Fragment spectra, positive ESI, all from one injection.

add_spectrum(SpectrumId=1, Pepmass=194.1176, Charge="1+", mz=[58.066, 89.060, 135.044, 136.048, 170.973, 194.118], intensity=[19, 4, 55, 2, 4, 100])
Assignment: Likely formula C11H16NO2 ([M]+, ion C11H16NO2+). Confidence 0.87. tR 0.1 min.
Peak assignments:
- 58.066: C3H8N+
- 135.044: C8H7O2+ (loss of C3H9N)
- 194.118: precursor
Candidates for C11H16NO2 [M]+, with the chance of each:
- 0.57 (4-carboxyphenyl)methyl-trimethylazanium, C[N+](C)(C)Cc1ccc(C(=O)O)cc1
- 0.06 (3-carboxyphenyl)methyl-trimethylazanium, C[N+](C)(C)Cc1cccc(C(=O)O)c1
- 0.37 none of these

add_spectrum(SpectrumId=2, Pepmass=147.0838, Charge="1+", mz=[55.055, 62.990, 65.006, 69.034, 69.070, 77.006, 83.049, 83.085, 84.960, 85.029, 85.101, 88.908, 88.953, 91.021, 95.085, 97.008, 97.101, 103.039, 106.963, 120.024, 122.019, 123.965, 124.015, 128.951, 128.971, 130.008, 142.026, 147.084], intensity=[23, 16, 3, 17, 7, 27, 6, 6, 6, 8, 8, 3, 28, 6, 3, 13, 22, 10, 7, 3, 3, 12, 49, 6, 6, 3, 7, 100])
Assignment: Likely formula C7H14OS ([M+H]+, ion C7H15OS+). tR 0.1 min.

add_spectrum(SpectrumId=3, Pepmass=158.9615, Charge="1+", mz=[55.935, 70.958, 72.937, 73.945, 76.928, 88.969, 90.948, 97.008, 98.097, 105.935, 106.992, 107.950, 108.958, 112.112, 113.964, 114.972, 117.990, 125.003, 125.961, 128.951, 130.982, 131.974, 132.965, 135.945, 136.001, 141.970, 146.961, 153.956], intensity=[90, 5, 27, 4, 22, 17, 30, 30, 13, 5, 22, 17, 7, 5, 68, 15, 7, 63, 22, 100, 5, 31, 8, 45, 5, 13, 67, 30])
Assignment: Likely inorganic or metal-containing ion. Confidence 0.80. tR 0.4 min.

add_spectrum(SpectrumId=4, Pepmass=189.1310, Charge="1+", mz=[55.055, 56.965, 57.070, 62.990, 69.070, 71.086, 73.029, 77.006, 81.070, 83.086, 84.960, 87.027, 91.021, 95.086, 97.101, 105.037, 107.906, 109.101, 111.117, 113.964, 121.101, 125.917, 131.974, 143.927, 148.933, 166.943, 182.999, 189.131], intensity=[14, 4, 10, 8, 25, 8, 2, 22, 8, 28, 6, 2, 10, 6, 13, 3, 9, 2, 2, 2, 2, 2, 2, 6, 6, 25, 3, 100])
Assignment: Likely formula C10H20OS ([M+H]+, ion C10H21OS+). Confidence 0.72. tR 0.5 min.
Peak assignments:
- 55.055: C4H7+
- 57.070: C4H9+
- 62.990: CH3OS+
- 69.070: C5H9+
- 71.086: C5H11+
- 77.006: C2H5OS+
- 81.070: C6H9+
- 83.086: C6H11+
- 87.027: C4H7S+
- 91.021: C3H7OS+ (loss of C7H14)
- 95.086: C7H11+ (loss of C3H10OS)
- 97.101: C7H13+ (loss of C3H8OS)
- 105.037: C4H9OS+ (loss of C6H12)
- 109.101: C8H13+ (loss of C2H8OS)
- 111.117: C8H15+ (loss of C2H6OS)
- 121.101: C9H13+ (loss of CH8OS)
- 189.131: precursor

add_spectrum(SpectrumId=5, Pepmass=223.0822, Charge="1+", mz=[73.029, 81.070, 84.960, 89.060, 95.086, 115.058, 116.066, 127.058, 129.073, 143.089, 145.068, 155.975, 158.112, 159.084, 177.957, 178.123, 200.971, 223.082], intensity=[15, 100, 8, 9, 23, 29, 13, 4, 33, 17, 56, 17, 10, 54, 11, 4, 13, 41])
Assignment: Ion formula probably C9H19O2S2+. Confidence 0.54. tR 0.6 min.
Peak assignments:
- 73.029: C3H5O2+
- 81.070: C6H9+
- 95.086: C7H11+
- 115.058: C6H11S+
- 127.058: C7H11S+ (loss of C2H8O2S)
- 129.073: C7H13S+ (loss of C2H6O2S)
- 143.089: C8H15S+ (loss of CH4O2S)
- 145.068: C7H13OS+ (loss of C2H6OS)
- 159.084: C8H15OS+ (loss of CH4OS)
- 223.082: precursor

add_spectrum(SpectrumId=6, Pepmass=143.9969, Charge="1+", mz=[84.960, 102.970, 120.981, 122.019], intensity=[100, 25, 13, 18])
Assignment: Likely inorganic or metal-containing ion. Confidence 0.80. tR 0.6 min.

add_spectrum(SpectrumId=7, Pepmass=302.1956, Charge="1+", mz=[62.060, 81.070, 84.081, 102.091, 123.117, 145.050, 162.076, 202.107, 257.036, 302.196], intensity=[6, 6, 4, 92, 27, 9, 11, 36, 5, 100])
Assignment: [M+H]+ of C15H27NO5; a weak lead is CC1(C)CC(OC(=O)CCC(=O)O)CC(C)(C)N1CCO or something close to it. Confidence 0.51. tR 0.6 min.
Peak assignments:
- 62.060: C2H8NO+
- 81.070: C6H9+
- 84.081: C5H10N+
- 102.091: C5H12NO+
- 123.117: C9H15+
- 145.050: C6H9O4+
- 162.076: C6H12NO4+
- 202.107: C9H16NO4+
- 302.196: precursor
Candidates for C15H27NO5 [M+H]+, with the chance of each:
- 0.30 CC1(C)CC(O)CC(C)(C)N1CCOC(=O)CCC(=O)O
- 0.30 CC1(C)CC(OC(=O)CCC(=O)O)CC(C)(C)N1CCO
- 0.40 none of these

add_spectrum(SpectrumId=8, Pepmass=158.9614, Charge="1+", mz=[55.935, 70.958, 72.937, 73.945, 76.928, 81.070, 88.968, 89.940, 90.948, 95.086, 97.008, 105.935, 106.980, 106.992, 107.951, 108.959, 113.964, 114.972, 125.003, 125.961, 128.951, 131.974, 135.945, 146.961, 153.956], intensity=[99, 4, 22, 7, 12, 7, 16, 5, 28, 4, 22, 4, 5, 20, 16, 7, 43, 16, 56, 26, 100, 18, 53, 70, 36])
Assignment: Likely inorganic or metal-containing ion. Confidence 0.80. tR 0.6 min.

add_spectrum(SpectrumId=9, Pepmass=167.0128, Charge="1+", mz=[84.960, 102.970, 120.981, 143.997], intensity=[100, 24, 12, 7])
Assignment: Likely inorganic or metal-containing ion. Confidence 0.80. tR 0.6 min.

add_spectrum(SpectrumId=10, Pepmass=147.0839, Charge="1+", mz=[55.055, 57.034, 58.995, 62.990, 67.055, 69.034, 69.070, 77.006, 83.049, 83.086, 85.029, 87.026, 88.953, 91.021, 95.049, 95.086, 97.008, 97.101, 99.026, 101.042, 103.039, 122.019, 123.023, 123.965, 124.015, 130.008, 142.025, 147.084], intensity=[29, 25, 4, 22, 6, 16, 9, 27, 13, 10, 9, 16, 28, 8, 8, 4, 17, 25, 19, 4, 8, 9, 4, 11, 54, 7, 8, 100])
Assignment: Likely formula C7H14OS ([M+H]+, ion C7H15OS+). Confidence 0.80. tR 0.6 min.
Peak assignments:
- 55.055: C4H7+ (loss of C3H8OS)
- 57.034: C3H5O+ (loss of C4H10S)
- 58.995: C2H3S+ (loss of C5H12O)
- 62.990: CH3OS+ (loss of C6H12)
- 67.055: C5H7+ (loss of C2H8OS)
- 69.034: C4H5O+ (loss of C3H10S)
- 69.070: C5H9+ (loss of C2H6OS)
- 77.006: C2H5OS+ (loss of C5H10)
- 83.049: C5H7O+ (loss of C2H8S)
- 83.086: C6H11+ (loss of CH4OS)
- 87.026: C4H7S+ (loss of C3H8O)
- 91.021: C3H7OS+ (loss of C4H8)
- 95.086: C7H11+ (loss of H4OS)
- 97.101: C7H13+ (loss of H2OS)
- 99.026: C5H7S+ (loss of C2H8O)
- 101.042: C5H9S+ (loss of C2H6O)
- 147.084: precursor

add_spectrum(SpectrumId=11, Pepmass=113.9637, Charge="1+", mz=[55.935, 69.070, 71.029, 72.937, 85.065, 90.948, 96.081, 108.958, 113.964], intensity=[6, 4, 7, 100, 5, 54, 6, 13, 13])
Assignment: Likely iron adduct ion: FeC2H4NO+. Confidence 0.97. tR 0.6 min.

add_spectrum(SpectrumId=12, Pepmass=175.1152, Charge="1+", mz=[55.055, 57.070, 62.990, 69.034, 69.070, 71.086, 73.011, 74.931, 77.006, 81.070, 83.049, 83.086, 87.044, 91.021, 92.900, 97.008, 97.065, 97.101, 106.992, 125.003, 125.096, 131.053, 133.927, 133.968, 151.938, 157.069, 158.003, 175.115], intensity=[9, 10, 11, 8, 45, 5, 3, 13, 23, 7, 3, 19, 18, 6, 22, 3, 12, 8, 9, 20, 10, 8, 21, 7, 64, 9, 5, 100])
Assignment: Ion formula probably C9H19OS+. tR 0.6 min.

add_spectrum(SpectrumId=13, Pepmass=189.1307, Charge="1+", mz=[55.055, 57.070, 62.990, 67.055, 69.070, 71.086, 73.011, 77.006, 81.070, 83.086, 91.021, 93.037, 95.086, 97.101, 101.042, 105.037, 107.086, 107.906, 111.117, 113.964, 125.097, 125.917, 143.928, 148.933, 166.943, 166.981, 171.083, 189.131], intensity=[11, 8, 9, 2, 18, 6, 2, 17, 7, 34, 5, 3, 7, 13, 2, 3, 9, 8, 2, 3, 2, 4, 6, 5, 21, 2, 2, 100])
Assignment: Likely formula C10H20OS ([M+H]+, ion C10H21OS+). Confidence 0.72. tR 0.7 min.
Peak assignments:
- 55.055: C4H7+
- 57.070: C4H9+
- 62.990: CH3OS+
- 67.055: C5H7+
- 69.070: C5H9+
- 71.086: C5H11+
- 73.011: C3H5S+
- 77.006: C2H5OS+
- 81.070: C6H9+
- 83.086: C6H11+
- 91.021: C3H7OS+ (loss of C7H14)
- 93.037: C3H9OS+ (loss of C7H12)
- 95.086: C7H11+ (loss of C3H10OS)
- 97.101: C7H13+ (loss of C3H8OS)
- 101.042: C5H9S+ (loss of C5H12O)
- 105.037: C4H9OS+ (loss of C6H12)
- 107.086: C8H11+ (loss of C2H10OS)
- 111.117: C8H15+ (loss of C2H6OS)
- 125.097: C8H13O+ (loss of C2H8S)
- 189.131: precursor

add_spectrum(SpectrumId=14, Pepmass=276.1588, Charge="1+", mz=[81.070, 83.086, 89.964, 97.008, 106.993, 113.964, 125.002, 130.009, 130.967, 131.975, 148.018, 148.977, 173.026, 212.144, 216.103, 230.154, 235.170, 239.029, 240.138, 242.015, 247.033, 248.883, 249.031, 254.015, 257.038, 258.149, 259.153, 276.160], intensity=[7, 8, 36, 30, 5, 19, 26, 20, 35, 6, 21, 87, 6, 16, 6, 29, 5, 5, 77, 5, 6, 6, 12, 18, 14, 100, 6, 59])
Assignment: Ion formula probably C16H22NO3+. tR 0.7 min.

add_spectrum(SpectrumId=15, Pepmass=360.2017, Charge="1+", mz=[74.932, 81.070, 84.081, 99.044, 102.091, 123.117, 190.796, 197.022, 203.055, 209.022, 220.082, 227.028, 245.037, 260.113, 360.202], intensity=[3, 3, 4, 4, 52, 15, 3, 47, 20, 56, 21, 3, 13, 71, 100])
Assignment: Likely formula C17H29NO7 ([M+H]+, ion C17H30NO7+). This scan alone may not settle the call. Confidence 0.86. tR 0.7 min.
Peak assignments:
- 81.070: C6H9+
- 84.081: C5H10N+
- 99.044: C5H7O2+
- 102.091: C5H12NO+
- 123.117: C9H15+
- 203.055: C8H11O6+
- 220.082: C8H14NO6+
- 260.113: C11H18NO6+
- 360.202: precursor
Candidates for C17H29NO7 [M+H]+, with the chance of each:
- 0.11 CC1(C)CC(OC(=O)CC(CC(=O)O)C(=O)O)CC(C)(C)N1CCO (in silico)
- 0.89 none of these

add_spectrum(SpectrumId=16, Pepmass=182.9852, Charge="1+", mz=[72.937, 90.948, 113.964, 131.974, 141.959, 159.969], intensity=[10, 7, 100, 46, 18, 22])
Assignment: Likely inorganic or metal-containing ion. Confidence 0.80. tR 0.7 min.

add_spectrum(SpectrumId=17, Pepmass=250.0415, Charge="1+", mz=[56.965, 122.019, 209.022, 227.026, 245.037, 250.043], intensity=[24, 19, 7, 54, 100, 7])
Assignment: Likely calcium adduct ion: CaC7H16NO4S+. Confidence 0.64. tR 0.7 min.

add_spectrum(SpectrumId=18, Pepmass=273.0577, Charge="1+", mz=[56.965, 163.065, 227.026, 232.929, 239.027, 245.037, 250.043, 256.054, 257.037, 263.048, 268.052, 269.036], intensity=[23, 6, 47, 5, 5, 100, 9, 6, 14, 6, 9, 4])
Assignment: Ion formula C9H14NaO8+; adduct and structure open. This scan alone may not settle the call. Much of the strong signal is not assigned to this ion. tR 0.7 min.

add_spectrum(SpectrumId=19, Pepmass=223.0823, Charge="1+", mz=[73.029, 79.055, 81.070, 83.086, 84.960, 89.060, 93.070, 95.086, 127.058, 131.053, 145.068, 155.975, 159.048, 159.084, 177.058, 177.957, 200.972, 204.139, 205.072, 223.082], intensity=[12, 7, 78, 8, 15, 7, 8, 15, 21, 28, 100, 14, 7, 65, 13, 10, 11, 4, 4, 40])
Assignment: Ion formula probably C9H19O2S2+. Confidence 0.54. tR 0.8 min.
Peak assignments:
- 73.029: C3H5O2+
- 79.055: C6H7+
- 81.070: C6H9+
- 83.086: C6H11+
- 93.070: C7H9+
- 95.086: C7H11+
- 127.058: C7H11S+ (loss of C2H8O2S)
- 131.053: C6H11OS+ (loss of C3H8OS)
- 145.068: C7H13OS+ (loss of C2H6OS)
- 159.048: C7H11O2S+ (loss of C2H8S)
- 159.084: C8H15OS+ (loss of CH4OS)
- 205.072: C9H17OS2+ (loss of H2O)
- 223.082: precursor

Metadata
Source given for the study: environmental samples
MS platform: Q Exactive
Preparation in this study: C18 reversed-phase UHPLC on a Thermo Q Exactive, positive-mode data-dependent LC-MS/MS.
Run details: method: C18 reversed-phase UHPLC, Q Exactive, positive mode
Study: EMP 500 Metabolomics
Repository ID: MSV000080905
